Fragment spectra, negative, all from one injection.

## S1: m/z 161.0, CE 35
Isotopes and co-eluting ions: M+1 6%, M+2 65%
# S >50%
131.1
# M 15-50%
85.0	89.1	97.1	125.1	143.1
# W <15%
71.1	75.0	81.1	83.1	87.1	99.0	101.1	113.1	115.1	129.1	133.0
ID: Tentative composition C6H3Cl2O-. May be an in-source fragment. tR 155 s.

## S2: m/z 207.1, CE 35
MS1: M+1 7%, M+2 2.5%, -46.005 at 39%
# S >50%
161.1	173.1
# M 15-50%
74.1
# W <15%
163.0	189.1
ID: Tentative composition C7H11O7-. Another ion of the same compound would help confirm this. tR 157 s.

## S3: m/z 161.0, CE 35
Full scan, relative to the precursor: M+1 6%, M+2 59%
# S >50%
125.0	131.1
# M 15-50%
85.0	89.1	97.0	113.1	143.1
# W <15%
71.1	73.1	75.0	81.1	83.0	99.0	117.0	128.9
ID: Tentative composition C6H3Cl2O-. May be an in-source fragment. tR 161 s.

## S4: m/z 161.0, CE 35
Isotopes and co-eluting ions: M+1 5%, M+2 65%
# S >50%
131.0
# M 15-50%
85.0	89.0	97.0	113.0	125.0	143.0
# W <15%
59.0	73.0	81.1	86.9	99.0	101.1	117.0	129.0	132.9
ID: Tentative composition C6H3Cl2O-. May be an in-source fragment. tR 163 s.

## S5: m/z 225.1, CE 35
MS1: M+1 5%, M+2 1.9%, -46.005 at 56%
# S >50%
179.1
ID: Tentative composition C7H13O8-. A better scan would help confirm this. tR 155 s.

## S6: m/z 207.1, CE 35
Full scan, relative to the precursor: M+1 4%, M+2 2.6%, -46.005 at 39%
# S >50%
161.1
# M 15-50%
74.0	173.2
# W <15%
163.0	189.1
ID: Tentative composition C7H11O7-. Another ion of the same compound would help confirm this. tR 159 s.

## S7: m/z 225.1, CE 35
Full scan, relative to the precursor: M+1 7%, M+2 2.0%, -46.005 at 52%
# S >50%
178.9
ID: Tentative composition C7H13O8-. A better scan would help confirm this. tR 159 s.

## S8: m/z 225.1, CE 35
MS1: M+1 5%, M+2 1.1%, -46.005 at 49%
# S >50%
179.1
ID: Tentative composition C7H13O8-. Confidence 0.68. tR 162 s.

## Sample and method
Listed for the study as a whole: Jatropha curcas, blank sample
Mass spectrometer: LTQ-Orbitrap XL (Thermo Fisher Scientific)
Sample: dev stage: stage 4; isolate: KDRI2022_SE15_JC0004; tissue: fruit
Title: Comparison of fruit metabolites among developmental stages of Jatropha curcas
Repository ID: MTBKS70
